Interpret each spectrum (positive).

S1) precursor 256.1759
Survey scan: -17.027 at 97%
56.0162:8 69.9274:8 89.0600:78[C4H9O2+ (C6H17NO4 lost)] 133.0862:38[C6H13O3+ (C4H13NO3 lost)] 151.0975:10[C6H15O4+ (C4H11NO2 lost)] 157.1344:9 177.1128:9[C8H17O4+ (C2H9NO2 lost)] 193.1343:17 212.0960:27 239.1497:100[C10H23O6+ (NH3 lost)]
Identity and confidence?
Likely pentaethylene glycol, OCCOCCOCCOCCOCCO or a close isomer (C10H22O6, [M+NH4]+). Class: Organooxygen compounds. Estimated probability 0.72. tR 366 s. Collision energy 40.
Candidates for C10H22O6 [M+NH4]+, with the chance of each: pentaethylene glycol, OCCOCCOCCOCCOCCO 44% | other 56%

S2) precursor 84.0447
56.0498:32[C3H6N+ (CO lost)] 57.0703:2 67.0545:4 84.0447:100[precursor]
Which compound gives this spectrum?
C4H6NO+; most likely C4H5NO as [M+H]+. No structure assigned. Estimated probability 0.87. tR 366 s. Collision energy 40.

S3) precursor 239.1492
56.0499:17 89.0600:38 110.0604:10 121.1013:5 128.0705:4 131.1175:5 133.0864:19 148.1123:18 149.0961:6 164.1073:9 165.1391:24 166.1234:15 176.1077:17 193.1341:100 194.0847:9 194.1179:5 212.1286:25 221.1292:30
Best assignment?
Tentative composition C10H23O6+. This scan alone may not settle the call. The spectrum may be mixed. tR 366 s. Collision energy 40.

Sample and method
Mass spectrometer: Thermo Q Exactive HF-X Orbitrap
Preparation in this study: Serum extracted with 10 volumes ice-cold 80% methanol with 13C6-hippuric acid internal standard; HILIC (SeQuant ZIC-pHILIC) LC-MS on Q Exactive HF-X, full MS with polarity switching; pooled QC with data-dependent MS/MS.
Run type: pooled QC
Method: positive ion data-dependent MS/MS
Sample metadata: material: Blood (serum); chromatography: HILIC; SeQuant ZIC- pHILIC (150 x 2.1mm,5um)
Project: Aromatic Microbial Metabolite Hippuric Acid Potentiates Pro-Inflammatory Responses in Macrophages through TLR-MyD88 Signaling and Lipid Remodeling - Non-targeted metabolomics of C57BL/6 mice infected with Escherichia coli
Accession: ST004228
